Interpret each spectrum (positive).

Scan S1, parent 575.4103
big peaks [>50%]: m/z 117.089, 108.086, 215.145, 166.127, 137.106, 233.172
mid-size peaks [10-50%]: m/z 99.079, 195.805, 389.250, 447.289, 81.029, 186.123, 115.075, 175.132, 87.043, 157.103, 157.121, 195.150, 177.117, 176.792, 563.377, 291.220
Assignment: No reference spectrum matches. No confident formula. By mass alone: 115.075 C6H11O2+. RT 8.8 min.

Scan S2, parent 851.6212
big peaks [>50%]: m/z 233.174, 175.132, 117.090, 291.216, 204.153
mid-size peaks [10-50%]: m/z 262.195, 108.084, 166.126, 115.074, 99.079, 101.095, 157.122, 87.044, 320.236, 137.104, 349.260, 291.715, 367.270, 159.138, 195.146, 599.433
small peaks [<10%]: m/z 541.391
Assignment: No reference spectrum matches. No confident formula. By mass alone: 159.138 C9H19O2+, 87.044 C4H7O2+. RT 8.8 min.

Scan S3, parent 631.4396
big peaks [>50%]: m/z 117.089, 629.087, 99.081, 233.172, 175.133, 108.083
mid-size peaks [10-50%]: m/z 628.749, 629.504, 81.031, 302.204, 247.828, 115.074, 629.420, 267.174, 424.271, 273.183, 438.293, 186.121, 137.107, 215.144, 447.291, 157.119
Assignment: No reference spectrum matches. No confident formula. By mass alone: 137.107 C8H13N2+, 99.081 C6H11O+. RT 8.8 min.

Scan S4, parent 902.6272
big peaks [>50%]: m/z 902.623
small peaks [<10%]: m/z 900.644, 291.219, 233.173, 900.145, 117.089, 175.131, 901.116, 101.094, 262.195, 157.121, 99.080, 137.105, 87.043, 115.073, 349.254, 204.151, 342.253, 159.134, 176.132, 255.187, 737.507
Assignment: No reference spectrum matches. No confident formula. By mass alone: 99.080 C6H11O+, 87.043 C4H7O2+. RT 8.9 min.

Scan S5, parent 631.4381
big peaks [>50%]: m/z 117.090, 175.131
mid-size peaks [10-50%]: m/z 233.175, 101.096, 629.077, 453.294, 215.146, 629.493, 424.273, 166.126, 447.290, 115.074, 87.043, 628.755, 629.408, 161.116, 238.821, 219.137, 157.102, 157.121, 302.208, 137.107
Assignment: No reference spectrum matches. No confident formula. By mass alone: 137.107 C8H13N2+, 101.096 C6H13O+. RT 8.8 min.

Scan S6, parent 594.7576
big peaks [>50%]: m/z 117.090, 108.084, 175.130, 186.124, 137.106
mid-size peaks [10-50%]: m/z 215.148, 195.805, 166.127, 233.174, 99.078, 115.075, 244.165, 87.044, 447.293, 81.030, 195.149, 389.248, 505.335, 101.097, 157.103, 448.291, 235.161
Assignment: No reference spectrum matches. No confident formula. By mass alone: 115.075 C6H11O2+, 101.097 C6H13O+, 87.044 C4H7O2+. RT 9.0 min.

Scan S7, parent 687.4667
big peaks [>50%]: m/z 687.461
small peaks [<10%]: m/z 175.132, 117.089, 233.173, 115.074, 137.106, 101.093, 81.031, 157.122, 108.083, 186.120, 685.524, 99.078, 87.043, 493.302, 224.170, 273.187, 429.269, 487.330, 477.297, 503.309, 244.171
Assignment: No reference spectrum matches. No confident formula. By mass alone: 157.122 C9H17O2+, 137.106 C8H13N2+. RT 8.9 min.

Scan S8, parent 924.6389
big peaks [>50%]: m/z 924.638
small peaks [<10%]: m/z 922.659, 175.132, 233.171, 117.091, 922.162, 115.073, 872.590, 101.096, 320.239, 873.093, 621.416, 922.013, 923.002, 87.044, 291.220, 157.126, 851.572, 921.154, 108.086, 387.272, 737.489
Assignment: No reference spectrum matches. No confident formula. By mass alone: 101.096 C6H13O+, 87.044 C4H7O2+. RT 8.9 min.

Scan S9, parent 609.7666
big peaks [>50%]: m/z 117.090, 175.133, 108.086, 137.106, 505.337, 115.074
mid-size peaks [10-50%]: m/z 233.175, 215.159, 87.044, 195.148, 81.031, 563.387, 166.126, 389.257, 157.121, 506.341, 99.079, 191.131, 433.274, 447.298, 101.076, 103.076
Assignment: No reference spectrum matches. No confident formula. By mass alone: 103.076 C5H11O2+, 87.044 C4H7O2+. RT 8.9 min.

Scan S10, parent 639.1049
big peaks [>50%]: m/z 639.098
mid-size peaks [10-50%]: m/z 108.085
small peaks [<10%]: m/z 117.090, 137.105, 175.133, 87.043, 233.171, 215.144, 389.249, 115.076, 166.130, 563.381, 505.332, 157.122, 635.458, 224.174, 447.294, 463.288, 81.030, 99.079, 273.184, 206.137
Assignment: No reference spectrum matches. No confident formula. By mass alone: 115.076 C6H11O2+, 87.043 C4H7O2+. RT 8.8 min.

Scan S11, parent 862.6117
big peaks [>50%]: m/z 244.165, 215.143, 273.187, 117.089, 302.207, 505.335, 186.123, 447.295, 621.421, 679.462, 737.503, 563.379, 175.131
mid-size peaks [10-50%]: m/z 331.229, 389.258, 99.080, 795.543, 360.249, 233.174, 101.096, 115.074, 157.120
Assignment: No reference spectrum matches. No confident formula. By mass alone: 101.096 C6H13O+. RT 8.8 min.

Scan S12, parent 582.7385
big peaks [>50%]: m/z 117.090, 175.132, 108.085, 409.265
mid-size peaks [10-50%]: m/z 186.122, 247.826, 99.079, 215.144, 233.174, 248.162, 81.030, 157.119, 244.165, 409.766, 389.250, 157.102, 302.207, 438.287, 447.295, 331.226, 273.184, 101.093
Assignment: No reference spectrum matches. No confident formula. By mass alone: 157.102 C12H13+. RT 8.8 min.

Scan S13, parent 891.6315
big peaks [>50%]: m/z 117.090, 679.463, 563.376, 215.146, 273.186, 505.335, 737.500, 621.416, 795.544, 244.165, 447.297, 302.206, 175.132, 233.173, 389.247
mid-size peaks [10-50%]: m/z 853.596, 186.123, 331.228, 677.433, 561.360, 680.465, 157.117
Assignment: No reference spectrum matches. No confident formula. RT 9.0 min.

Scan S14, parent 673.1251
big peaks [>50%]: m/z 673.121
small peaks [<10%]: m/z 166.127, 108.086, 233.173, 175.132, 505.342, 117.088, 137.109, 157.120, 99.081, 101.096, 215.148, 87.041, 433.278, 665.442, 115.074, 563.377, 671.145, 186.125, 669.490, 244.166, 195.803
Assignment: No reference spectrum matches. No confident formula. By mass alone: 101.096 C6H13O+, 99.081 C6H11O+. RT 9.0 min.

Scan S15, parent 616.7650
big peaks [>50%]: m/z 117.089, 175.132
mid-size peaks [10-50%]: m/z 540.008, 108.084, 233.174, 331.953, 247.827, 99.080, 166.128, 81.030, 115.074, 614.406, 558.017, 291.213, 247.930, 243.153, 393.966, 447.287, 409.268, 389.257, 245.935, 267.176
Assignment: Reads as inorganic or metal-containing ion. This scan alone may not settle the call. RT 8.9 min.

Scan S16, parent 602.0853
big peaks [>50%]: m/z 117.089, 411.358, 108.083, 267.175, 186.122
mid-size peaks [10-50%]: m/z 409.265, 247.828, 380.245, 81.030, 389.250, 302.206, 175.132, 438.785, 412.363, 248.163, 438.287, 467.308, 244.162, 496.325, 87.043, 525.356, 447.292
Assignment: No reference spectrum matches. No confident formula. By mass alone: 87.043 C4H7O2+. RT 9.0 min.

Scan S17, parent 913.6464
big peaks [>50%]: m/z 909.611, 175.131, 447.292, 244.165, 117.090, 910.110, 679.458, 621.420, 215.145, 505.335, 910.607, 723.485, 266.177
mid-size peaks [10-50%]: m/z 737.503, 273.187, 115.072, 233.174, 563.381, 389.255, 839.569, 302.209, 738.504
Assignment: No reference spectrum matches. No confident formula. RT 8.9 min.

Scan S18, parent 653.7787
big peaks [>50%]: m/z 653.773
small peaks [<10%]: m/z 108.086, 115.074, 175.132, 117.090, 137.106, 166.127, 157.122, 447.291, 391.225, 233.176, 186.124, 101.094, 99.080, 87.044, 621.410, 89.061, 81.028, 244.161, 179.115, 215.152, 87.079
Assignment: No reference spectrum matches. No confident formula. By mass alone: 157.122 C9H17O2+, 137.106 C8H13N2+, 99.080 C6H11O+, 87.044 C4H7O2+. RT 8.8 min.

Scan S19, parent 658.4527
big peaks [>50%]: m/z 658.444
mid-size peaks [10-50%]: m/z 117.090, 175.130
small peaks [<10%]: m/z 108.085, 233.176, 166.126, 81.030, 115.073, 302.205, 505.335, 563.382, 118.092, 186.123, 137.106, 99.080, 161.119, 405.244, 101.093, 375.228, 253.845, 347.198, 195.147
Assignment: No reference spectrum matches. No confident formula. By mass alone: 137.106 C8H13N2+. RT 9.0 min.

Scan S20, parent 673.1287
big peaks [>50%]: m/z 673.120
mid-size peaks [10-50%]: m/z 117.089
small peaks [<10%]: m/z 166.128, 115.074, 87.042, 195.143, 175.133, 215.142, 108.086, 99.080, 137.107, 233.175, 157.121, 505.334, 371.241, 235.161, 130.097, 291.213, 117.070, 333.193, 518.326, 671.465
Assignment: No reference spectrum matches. No confident formula. By mass alone: 137.107 C8H13N2+, 130.097 C5H12N3O+. RT 8.9 min.

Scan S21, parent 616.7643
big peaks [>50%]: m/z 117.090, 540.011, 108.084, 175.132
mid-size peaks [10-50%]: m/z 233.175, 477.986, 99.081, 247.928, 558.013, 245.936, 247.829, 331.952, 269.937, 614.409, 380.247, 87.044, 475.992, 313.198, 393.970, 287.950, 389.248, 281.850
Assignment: Reads as inorganic or metal-containing ion. This scan alone may not settle the call. RT 8.9 min.

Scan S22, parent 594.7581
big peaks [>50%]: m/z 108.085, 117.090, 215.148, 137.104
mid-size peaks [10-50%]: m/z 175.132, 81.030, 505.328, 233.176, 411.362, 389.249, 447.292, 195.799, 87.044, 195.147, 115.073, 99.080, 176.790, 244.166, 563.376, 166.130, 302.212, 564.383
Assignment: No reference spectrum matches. No confident formula. By mass alone: 87.044 C4H7O2+. RT 9.0 min.
